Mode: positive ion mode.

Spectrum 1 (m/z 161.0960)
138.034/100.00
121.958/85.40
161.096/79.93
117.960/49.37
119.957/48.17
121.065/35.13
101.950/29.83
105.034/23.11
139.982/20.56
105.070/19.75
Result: Best ion formula, uncertain: C11H13O+. This spectrum alone may not be enough to confirm it. Some main peaks are unassigned, so the spectrum may be mixed. Eluted at 41.1 min.

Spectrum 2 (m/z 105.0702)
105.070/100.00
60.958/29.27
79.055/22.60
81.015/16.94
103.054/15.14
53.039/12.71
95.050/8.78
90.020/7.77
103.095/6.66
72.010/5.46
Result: Ion formula C8H9+; adduct and structure open. Eluted at 41.1 min.

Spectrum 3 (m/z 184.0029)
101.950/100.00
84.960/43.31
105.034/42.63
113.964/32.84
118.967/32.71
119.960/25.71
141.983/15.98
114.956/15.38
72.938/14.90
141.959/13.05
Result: Reads as inorganic or metal-containing ion. Confidence 0.80. Eluted at 41.1 min.

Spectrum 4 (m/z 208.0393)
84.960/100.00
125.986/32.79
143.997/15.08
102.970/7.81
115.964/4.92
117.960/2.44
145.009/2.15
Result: Likely calcium adduct ion: CaC7H10N3O2+. Confidence 0.80. Eluted at 41.1 min.

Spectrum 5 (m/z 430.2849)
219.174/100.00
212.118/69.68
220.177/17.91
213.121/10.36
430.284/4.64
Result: Best ion formula, uncertain: C28H36N3O+. Confidence 0.63. Eluted at 41.2 min.
Structure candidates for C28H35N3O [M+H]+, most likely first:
- CC(C)(C)c1cc(CNC(=Nc2ccccc2)Nc2ccccc2)cc(C(C)(C)C)c1O (in silico) 13%
- other 87%

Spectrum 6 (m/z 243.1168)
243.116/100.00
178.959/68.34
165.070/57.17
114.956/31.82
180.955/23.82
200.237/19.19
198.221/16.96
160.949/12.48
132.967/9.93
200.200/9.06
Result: Best ion formula, uncertain: C19H15+. This spectrum alone may not be enough to confirm it. Eluted at 41.2 min.

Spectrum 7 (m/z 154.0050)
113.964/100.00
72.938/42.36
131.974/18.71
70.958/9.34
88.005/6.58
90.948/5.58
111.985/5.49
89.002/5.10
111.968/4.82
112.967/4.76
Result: Reads as inorganic or metal-containing ion. Confidence 0.80. Eluted at 41.2 min.

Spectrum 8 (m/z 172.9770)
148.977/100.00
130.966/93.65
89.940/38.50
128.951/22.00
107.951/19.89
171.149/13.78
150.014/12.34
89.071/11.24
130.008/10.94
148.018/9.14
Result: Reads as inorganic or metal-containing ion. Confidence 0.80. Eluted at 41.2 min.

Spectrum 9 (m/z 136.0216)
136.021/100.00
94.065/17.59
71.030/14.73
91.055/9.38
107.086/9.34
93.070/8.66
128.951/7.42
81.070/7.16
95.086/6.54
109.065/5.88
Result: Best ion formula, uncertain: C7H6NS+. This spectrum alone may not be enough to confirm it. Eluted at 41.2 min.

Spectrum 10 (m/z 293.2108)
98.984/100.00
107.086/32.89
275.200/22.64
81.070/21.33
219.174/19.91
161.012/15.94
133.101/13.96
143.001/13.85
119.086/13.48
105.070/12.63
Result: Best ion formula, uncertain: C18H29O3+. This scan alone may not settle the call. Confidence 0.81. Eluted at 41.2 min.

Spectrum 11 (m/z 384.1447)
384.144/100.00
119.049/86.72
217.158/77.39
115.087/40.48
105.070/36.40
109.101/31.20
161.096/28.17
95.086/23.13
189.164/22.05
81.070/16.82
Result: Low-mass fragments fit 115.087 C5H11N2O+, 109.101 C8H13+, 105.070 C8H9+. Eluted at 41.2 min.

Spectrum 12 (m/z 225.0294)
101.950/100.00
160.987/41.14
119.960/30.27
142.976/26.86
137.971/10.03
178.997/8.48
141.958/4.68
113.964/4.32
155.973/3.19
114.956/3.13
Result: Reads as inorganic or metal-containing ion. Confidence 0.80. Eluted at 41.2 min.

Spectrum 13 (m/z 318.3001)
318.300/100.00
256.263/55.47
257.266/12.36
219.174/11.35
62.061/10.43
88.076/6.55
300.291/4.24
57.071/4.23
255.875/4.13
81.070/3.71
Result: C18H40NO3+; most likely C18H39NO3 as [M+H]+. No structure assigned. Confidence 0.85. Eluted at 41.2 min.

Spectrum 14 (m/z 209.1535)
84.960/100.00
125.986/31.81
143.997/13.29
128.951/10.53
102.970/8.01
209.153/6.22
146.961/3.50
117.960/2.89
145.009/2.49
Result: Best ion formula, uncertain: C13H21O2+. This spectrum alone may not be enough to confirm it. Some main peaks are unassigned, so the spectrum may be mixed. Eluted at 41.2 min.

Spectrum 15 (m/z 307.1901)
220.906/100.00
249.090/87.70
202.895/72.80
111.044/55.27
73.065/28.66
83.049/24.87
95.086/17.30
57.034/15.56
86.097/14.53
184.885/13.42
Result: Low-mass fragments fit 111.044 C6H7O2+, 83.049 C5H7O+, 73.065 C4H9O+. Eluted at 41.2 min.

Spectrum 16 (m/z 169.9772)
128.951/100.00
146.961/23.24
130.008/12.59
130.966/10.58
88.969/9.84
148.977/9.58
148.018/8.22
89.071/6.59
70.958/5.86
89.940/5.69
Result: Reads as inorganic or metal-containing ion. Confidence 0.80. Eluted at 41.3 min.

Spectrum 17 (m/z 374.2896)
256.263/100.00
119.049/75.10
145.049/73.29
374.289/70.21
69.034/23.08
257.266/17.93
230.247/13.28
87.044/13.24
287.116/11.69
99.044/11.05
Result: Low-mass fragments fit 145.049 C6H9O4+, 99.044 C5H7O2+, 87.044 C4H7O2+. Eluted at 41.3 min.

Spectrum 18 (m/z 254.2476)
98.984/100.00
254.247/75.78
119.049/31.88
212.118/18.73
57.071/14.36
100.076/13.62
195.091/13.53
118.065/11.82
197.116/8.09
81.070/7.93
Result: Low-mass fragments fit 100.076 C5H10NO+, 81.070 C6H9+. Eluted at 41.3 min.

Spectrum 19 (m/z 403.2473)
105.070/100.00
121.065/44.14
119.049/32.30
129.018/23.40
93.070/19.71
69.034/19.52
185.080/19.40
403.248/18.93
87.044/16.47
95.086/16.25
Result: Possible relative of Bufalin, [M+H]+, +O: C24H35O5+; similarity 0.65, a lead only. Candidate ion formulas, none certain: C24H35O5+, score 0.82. Top candidate: [M+H]+ of C24H34O5. Low-mass fragments fit 129.018 C5H5O4+, 121.065 C8H9O+, 105.070 C8H9+. Eluted at 41.3 min.

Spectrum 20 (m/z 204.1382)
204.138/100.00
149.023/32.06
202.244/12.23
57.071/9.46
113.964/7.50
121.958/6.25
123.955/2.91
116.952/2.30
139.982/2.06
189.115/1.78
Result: Best ion formula, uncertain: C13H18NO+. Eluted at 41.3 min.

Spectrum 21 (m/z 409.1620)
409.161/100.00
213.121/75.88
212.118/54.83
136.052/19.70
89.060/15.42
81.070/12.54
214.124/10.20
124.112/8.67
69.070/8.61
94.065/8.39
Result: Low-mass fragments fit 124.112 C8H14N+, 89.060 C4H9O2+, 81.070 C6H9+. Possible markers: 89.060 (polyethylene glycol unit). Eluted at 41.3 min.

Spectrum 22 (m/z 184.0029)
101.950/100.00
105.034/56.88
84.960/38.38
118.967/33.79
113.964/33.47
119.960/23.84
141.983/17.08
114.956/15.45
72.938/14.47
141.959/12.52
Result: Reads as inorganic or metal-containing ion. Confidence 0.80. Eluted at 41.3 min.

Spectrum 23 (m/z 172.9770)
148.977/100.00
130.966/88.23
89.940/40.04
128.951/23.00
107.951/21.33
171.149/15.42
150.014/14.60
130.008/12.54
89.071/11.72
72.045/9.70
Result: Reads as inorganic or metal-containing ion. Confidence 0.80. Eluted at 41.3 min.

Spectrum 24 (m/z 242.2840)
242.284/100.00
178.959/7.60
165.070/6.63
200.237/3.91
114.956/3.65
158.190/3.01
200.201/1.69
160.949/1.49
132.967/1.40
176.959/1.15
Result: Best ion formula, uncertain: C16H36N+. Eluted at 41.4 min.

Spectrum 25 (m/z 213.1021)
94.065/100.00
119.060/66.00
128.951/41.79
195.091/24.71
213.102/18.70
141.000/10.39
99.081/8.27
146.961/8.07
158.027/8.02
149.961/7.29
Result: Likely 1,3-Diphenylurea, O=C(Nc1ccccc1)Nc1ccccc1 (C13H12N2O, [M+H]+). Class: Benzene and substituted derivatives. Confidence 0.73. Eluted at 41.4 min.
Structure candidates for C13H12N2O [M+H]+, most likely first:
- 1,3-Diphenylurea, O=C(Nc1ccccc1)Nc1ccccc1 73%
- other 27%

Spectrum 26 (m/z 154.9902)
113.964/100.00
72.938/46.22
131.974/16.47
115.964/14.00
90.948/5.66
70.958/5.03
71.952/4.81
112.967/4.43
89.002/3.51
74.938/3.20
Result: Reads as inorganic or metal-containing ion. Confidence 0.80. Eluted at 41.4 min.

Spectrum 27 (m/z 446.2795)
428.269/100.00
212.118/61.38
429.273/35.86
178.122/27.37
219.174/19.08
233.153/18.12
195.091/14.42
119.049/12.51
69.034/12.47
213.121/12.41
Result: Neutral losses: H2O to 428.269. Low-mass fragments fit 119.049 C8H7O+, 69.034 C4H5O+. Eluted at 41.4 min.

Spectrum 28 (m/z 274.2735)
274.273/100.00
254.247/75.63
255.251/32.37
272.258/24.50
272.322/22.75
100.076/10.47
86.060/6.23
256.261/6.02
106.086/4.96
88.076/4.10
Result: Ion formula C16H36NO2+; adduct and structure open. Eluted at 41.4 min.

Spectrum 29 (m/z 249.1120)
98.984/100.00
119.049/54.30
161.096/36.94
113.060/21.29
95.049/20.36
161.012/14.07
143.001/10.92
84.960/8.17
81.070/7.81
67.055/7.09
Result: C14H17O4+; most likely C14H16O4 as [M+H]+. No structure assigned. Confidence 0.73. Eluted at 41.4 min.

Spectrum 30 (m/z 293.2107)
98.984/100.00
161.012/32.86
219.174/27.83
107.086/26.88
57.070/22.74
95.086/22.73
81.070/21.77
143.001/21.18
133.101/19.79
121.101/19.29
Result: Ion formula C18H29O3+; adduct and structure open. Confidence 1.00. Eluted at 41.4 min.

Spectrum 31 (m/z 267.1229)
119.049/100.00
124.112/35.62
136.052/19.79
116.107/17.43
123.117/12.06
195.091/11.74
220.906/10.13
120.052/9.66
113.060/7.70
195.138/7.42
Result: Best ion formula, uncertain: C14H19O5+. Confidence 0.81. Eluted at 41.4 min.

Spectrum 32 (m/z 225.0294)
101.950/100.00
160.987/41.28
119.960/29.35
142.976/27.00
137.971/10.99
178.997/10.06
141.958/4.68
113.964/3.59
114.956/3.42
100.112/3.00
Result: Reads as inorganic or metal-containing ion. Confidence 0.80. Eluted at 41.4 min.

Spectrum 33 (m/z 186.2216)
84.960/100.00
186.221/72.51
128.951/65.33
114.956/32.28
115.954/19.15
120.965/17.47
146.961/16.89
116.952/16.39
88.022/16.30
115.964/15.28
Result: Reads as inorganic or metal-containing ion. Confidence 0.80. Eluted at 41.4 min.

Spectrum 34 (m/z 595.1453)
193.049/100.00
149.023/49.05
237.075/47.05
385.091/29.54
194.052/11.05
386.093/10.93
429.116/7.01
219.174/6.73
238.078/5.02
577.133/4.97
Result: Tentatively O=C(O)c1ccc(C(=O)OCCOC(=O)c2ccc(C(=O)OCCOC(=O)c3ccc(C(=O)OCCO)cc3)cc2)cc1 or a related isomer (C30H26O13, [M+H]+). Confidence 0.51. Eluted at 41.4 min.
Structure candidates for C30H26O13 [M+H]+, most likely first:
- O=C(O)c1ccc(C(=O)OCCOC(=O)c2ccc(C(=O)OCCOC(=O)c3ccc(C(=O)OCCO)cc3)cc2)cc1 47%
- other 53%

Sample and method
Source: Nelumbo nucifera
MS platform: Q Exactive
Study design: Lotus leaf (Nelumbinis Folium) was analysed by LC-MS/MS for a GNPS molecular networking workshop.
Material: leaf
Method: Q Exactive
Dataset: Workshop molecular network
